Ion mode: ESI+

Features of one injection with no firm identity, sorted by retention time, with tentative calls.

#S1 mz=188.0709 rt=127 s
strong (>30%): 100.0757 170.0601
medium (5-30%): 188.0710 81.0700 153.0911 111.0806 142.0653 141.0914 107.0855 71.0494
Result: The ion is C11H10NO2+. May be an in-source fragment.

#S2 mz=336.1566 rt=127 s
strong (>30%): 276.1343 234.1237
medium (5-30%): 86.0965 [C5H12N+] 84.0809 [C5H10N+] 70.0654 [C4H8N+] 318.1466 [C19H21NNaO2+ loss of H2O] 59.0496 [C3H7O+] 336.1568 [C19H23NNaO3+ (precursor)] 277.1384 246.1234 [C13H19NaO3+•]
Result: Ion formula probably C19H23NNaO3+. This ion alone may not settle the call.

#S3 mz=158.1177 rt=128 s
strong (>30%): 158.1176 [C8H16NO2+ (precursor)] 97.0648 [C6H9O+ loss of C2H7NO]
medium (5-30%): 125.0027 69.0702 [C5H9+ loss of C3H7NO2] 113.9639 106.9920 97.1012 [C7H13+ loss of CH3NO2] 114.1279 [C7H16N+ loss of CO2] 128.9509 97.0077
Result: C8H16NO2+; most likely C8H15NO2 as [M+H]+. No structure assigned.

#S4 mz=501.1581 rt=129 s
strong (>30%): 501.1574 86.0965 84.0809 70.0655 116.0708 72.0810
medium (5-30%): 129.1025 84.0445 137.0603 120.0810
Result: By mass alone: 137.0603 C8H9O2+, 129.1025 C6H13N2O+, 120.0810 C8H10N+, 116.0708 C5H10NO2+, 86.0965 C5H12N+, 84.0809 C5H10N+, 84.0445 C4H6NO+, 72.0810 C4H10N+, 70.0655 C4H8N+. Commonly read as 120.0810 (phenylalanine immonium), 86.0965 (leucine or isoleucine immonium), 84.0809 (lysine or pipecolate immonium), though other structures fit.

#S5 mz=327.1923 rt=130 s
strong (>30%): 210.1127 [C11H16NO3+] 116.0708 [C5H10NO2+] 327.1921 [C16H27N2O5+ (precursor)] 86.0965 [C5H12N+] 72.0811 [C4H10N+] 70.0655 [C4H8N+] 84.0809 [C5H10N+]
medium (5-30%): 120.0810 [C8H10N+] 185.1652 [C10H21N2O+] 184.0432
Result: Ion formula probably C16H27N2O5+.

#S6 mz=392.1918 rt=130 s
strong (>30%): 213.1124 [C11H17O4+] 167.0704 [C9H11O3+] 163.0753 [C10H11O2+] 195.1020 [C11H15O3+]
medium (5-30%): 149.0235 [C8H5O3+] 214.1157 107.0492 [C7H7O+] 135.0807 [C9H11O+] 168.0737
weak (<5%): 85.0285 [C4H5O2+]
Result: Tentatively Dihydrosyringin, COc1cc(CCCO)cc(OC)c1OC1OC(CO)C(O)C(O)C1O or a related isomer (C17H26O9, [M+NH4]+).
Ranked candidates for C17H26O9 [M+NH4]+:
- Dihydrosyringin, COc1cc(CCCO)cc(OC)c1OC1OC(CO)C(O)C(O)C1O, p=0.62
- none of these, p=0.38

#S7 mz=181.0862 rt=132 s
strong (>30%): 113.9639 163.0754 [C10H11O2+ loss of H2O] 181.0862 [C10H13O3+ (precursor)] 99.0441 [C5H7O2+ loss of C5H6O] 135.0807 [C9H11O+ loss of CH2O2] 123.0806 [C8H11O+ loss of C2H2O2] 95.0492 [C6H7O+ loss of C4H6O2]
medium (5-30%): 131.9746 141.9589 93.0700 [C7H9+ loss of C3H4O3]
Result: The ion is C10H13O3+.

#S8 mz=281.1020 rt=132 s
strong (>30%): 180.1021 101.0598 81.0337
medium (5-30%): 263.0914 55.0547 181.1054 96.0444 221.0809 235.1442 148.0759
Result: Ion formula probably C14H17O6+.

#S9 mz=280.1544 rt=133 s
strong (>30%): 280.1544 [C15H22NO4+ (precursor)] 180.1022 [C10H14NO2+]
medium (5-30%): 101.0598 [C5H9O2+] 55.0547 [C4H7+] 181.1055
weak (<5%): 148.0760 [C9H10NO+] 81.0337 [C5H5O+] 83.0493 [C5H7O+] 263.0914 96.0444 [C5H6NO+]
Result: Ion formula probably C15H22NO4+.

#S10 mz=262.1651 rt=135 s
strong (>30%): 116.0708 [C5H10NO2+] 120.0810 [C8H10N+] 229.0016
medium (5-30%): 227.0223 209.1175 [C12H17O3+ loss of 2 H2O + NH3] 234.1237 167.1069 [C10H15O2+ loss of C2H9NO3] 245.1387 [C12H21O5+ loss of NH3] 70.0654 [C4H8N+] 81.0700 [C6H9+]
Result: Ion formula probably C12H24NO5+.

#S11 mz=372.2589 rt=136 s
strong (>30%): 86.0965 84.0809 70.0655 72.0810 225.1599 165.0548 [C9H9O3+] 116.0708 341.1707 84.0445 89.0598 [C4H9O2+]
Result: The ion is C16H38NO8+. Likely class: Organooxygen compounds. This scan alone may not settle the call.

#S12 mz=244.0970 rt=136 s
strong (>30%): 244.0969 [C14H14NO3+ (precursor)] 96.0444 [C5H6NO+] 131.0494 [C9H7O+] 103.0543 [C8H7+]
medium (5-30%): 107.0492 [C7H7O+] 86.0965 99.0441 [C5H7O2+] 95.0492 [C6H7O+] 153.0912 149.0599 [C9H9O2+ loss of C5H5NO]
Result: Ion formula probably C14H14NO3+.
Ranked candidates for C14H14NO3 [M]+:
- 2-(3-hydroxypyridin-1-ium-1-yl)-3-phenylpropanoate, O=C(O)C(Cc1ccccc1)[n+]1cccc(O)c1, p=0.30
- none of these, p=0.70

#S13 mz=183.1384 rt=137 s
strong (>30%): 113.9639 99.0441 [C5H7O2+ loss of C6H12] 97.0649 [C6H9O+ loss of C5H10O]
medium (5-30%): 125.0600 [C7H9O2+ loss of C4H10] 141.9589 99.0805 [C6H11O+ loss of C5H8O] 131.9745 165.0912 121.0650 [C8H9O+ loss of C3H10O] 123.0806 [C8H11O+ loss of C3H8O]
Result: The ion is C11H19O2+. This scan alone may not settle the call.

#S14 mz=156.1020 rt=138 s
strong (>30%): 156.1020 [C8H14NO2+ (precursor)] 106.9920 125.0027 111.0805 [C7H11O+ loss of CH3NO] 69.0702 [C5H9+ loss of C3H5NO2] 97.0649 [C6H9O+ loss of C2H5NO] 139.0757 [C8H11O2+ loss of NH3] 95.0856 [C7H11+ loss of CH3NO2]
medium (5-30%): 86.0965 [C5H12N+ loss of C3H2O2] 97.0076
Result: C8H14NO2+; most likely C8H13NO2 as [M+H]+. No structure assigned.

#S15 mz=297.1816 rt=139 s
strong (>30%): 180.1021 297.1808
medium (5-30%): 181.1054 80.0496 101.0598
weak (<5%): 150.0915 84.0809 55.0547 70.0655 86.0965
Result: Ranked ion formulas (unconfirmed): C15H25N2O4+ (89% of fragment height). By mass alone: 101.0598 C5H9O2+, 80.0496 C5H6N+.

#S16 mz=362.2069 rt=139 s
strong (>30%): 219.1492 [C13H19N2O+] 362.2077 [C19H28N3O4+ (precursor)]
medium (5-30%): 70.0654 [C4H8N+] 84.0809 [C5H10N+] 86.0965 [C5H12N+] 116.0708 [C5H10NO2+] 221.1284 [C12H17N2O2+] 220.1525 72.0811 [C4H10N+] 120.0810 [C8H10N+]
Result: Ion formula probably C19H28N3O4+.
Ranked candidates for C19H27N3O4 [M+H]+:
- Phe-Val-Pro, CC(C)C(NC(=O)C(N)Cc1ccccc1)C(=O)N1CCCC1C(=O)O, p=0.06
- Val-Phe-Pro, CC(C)C(N)C(=O)NC(Cc1ccccc1)C(=O)N1CCCC1C(=O)O, p=0.05
- none of these, p=0.89

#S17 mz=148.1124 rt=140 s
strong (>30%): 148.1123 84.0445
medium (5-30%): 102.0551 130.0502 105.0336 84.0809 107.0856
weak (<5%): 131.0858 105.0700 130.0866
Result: Ion formula probably C10H14N+. This scan alone may not settle the call.

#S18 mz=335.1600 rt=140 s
strong (>30%): 335.1601 [C17H23N2O5+ (precursor)] 235.1077 [C12H15N2O3+]
medium (5-30%): 101.0598 [C5H9O2+] 55.0547 [C4H7+]
weak (<5%): 236.1112 135.0555 [C7H7N2O+] 70.0654 [C4H8N+] 137.0601 [C8H9O2+] 114.1027 84.0809 [C5H10N+]
Result: C17H23N2O5+; most likely C17H22N2O5 as [M+H]+. No structure assigned. This scan alone may not settle the call.

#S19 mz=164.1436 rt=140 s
strong (>30%): 148.1123 [C10H14N+ loss of CH4] 164.1435 [C11H18N+ (precursor)] 120.0810 [C8H10N+ loss of C3H8]
medium (5-30%): 135.1045 [C9H13N+•] 84.0809 [C5H10N+ loss of C6H8] 119.0856 [C9H11+ loss of C2H7N] 123.0807 147.0806 136.1125 [C9H14N+ loss of C2H4] 137.0964
Result: C11H18N+; most likely C11H17N as [M+H]+. No structure assigned.

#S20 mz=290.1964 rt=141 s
strong (>30%): 98.0965 [C6H12N+] 130.0502 [C5H8NO3+] 70.0654 [C4H8N+] 176.0556 [C6H10NO5+]
medium (5-30%): 216.1019 217.1056 99.0442 [C5H7O2+] 84.0809 [C5H10N+] 147.1240 132.0295 [C4H6NO4+]
Result: Ion formula probably C14H28NO5+. This scan alone may not settle the call.

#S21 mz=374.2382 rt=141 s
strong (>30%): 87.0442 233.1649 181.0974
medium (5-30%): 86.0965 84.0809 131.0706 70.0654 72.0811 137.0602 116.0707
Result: By mass alone: 137.0602 C8H9O2+, 131.0706 C6H11O3+, 116.0707 C5H10NO2+, 87.0442 C4H7O2+, 86.0965 C5H12N+, 84.0809 C5H10N+, 72.0811 C4H10N+, 70.0654 C4H8N+. Commonly read as 86.0965 (leucine or isoleucine immonium), 84.0809 (lysine or pipecolate immonium), 70.0654 (proline immonium), though other structures fit.

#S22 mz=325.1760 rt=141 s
strong (>30%): 325.1758 [C16H25N2O5+ (precursor)]
medium (5-30%): 225.1234 [C11H17N2O3+] 207.1130 [C11H15N2O2+]
weak (<5%): 307.1653 [C16H23N2O4+ loss of H2O] 101.0598 [C5H9O2+] 55.0547 [C4H7+] 126.0552 [C6H8NO2+] 125.0711 [C6H9N2O+] 226.1269 83.0493 [C5H7O+]
Result: Ion formula probably C16H25N2O5+. This scan alone may not settle the call.

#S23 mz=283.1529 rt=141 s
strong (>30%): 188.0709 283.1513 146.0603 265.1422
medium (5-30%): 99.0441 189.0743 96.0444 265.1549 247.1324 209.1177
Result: Ion formula probably C13H24NaO5+. This scan alone may not settle the call.

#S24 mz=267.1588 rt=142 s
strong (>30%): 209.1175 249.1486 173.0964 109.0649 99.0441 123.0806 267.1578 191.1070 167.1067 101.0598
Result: Mass differences fit H2O to 249.1486. By mass alone: 123.0806 C8H11O+, 109.0649 C7H9O+, 101.0598 C5H9O2+, 99.0441 C5H7O2+.

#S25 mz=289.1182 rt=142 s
strong (>30%): 216.1020 [C13H14NO2+ loss of C2H3NO2] 130.0502 [C5H8NO3+] 170.0966 [C12H12N+] 272.0918 [C15H14NO4+ loss of NH3]
medium (5-30%): 289.1168 [C15H17N2O4+ (precursor)] 176.0556 180.0810 [C13H10N+] 237.1124 70.0654 [C4H8N+] 217.1054
Result: Tentatively O=C(O)CCC1NC(C(=O)O)Cc2c1[nH]c1ccccc21 or a related isomer (C15H16N2O4, [M+H]+). Likely class: Harmala alkaloids.
Ranked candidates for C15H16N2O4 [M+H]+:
- O=C(O)CCC1NC(C(=O)O)Cc2c1[nH]c1ccccc21, p=0.38
- O=C(O)CCC1(C(=O)O)NCCc2c1[nH]c1ccccc21, p=0.04
- CC(C(=O)O)C1(C(=O)O)NCCc2c1[nH]c1ccccc21, p=0.03
- none of these, p=0.55

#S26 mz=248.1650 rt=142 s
strong (>30%): 248.1646 [C15H22NO2+ (precursor)] 148.1123 [C10H14N+]
medium (5-30%): 101.0598 [C5H9O2+] 55.0548 [C4H7+]
weak (<5%): 213.1124 149.0963 [C10H13O+ loss of C5H9NO] 81.0701 [C6H9+] 149.1156 83.0493 [C5H7O+] 172.1334 [C9H18NO2+ loss of C6H4]
Result: Ion formula probably C15H22NO2+.

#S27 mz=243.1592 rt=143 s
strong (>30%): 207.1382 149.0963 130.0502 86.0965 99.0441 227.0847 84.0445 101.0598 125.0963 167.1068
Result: Mass differences fit 2 H2O to 207.1382. By mass alone: 125.0963 C8H13O+, 101.0598 C5H9O2+, 99.0441 C5H7O2+, 86.0965 C5H12N+. Commonly read as 86.0965 (leucine or isoleucine immonium), though other structures fit.

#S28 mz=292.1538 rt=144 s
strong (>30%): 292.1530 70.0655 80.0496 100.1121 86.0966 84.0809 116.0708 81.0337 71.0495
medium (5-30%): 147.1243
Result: Ranked ion formulas (unconfirmed): C16H22NO4+ (87% of fragment height). By mass alone: 147.1243 C5H15N4O+, 116.0708 C5H10NO2+, 100.1121 C6H14N+, 86.0966 C5H12N+, 84.0809 C5H10N+, 81.0337 C5H5O+, 80.0496 C5H6N+, 71.0495 C4H7O+, 70.0655 C4H8N+. Commonly read as 86.0966 (leucine or isoleucine immonium), 84.0809 (lysine or pipecolate immonium), 70.0655 (proline immonium), though other structures fit.

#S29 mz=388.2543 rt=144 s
strong (>30%): 89.0597 [C4H9O2+] 133.0862 [C6H13O3+]
medium (5-30%): 371.2276 [C16H35O9+ loss of NH3] 177.1124 [C8H17O4+]
weak (<5%): 90.0631 134.0895 87.0441 372.2310 283.1750 221.1383
Result: [M+NH4]+ of C16H34O9, probably Octaethylene glycol, OCCOCCOCCOCCOCCOCCOCCOCCO.
Ranked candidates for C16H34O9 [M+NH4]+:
- Octaethylene glycol, OCCOCCOCCOCCOCCOCCOCCOCCO, p=0.90
- none of these, p=0.10

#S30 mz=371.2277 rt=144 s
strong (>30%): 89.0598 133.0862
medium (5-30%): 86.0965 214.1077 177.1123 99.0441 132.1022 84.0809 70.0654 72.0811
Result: By mass alone: 133.0862 C6H13O3+, 132.1022 C6H14NO2+, 99.0441 C5H7O2+, 89.0598 C4H9O2+, 86.0965 C5H12N+, 84.0809 C5H10N+, 72.0811 C4H10N+, 70.0654 C4H8N+. Commonly read as 133.0862 (polyethylene glycol unit), 89.0598 (polyethylene glycol unit), 86.0965 (leucine or isoleucine immonium), though other structures fit.
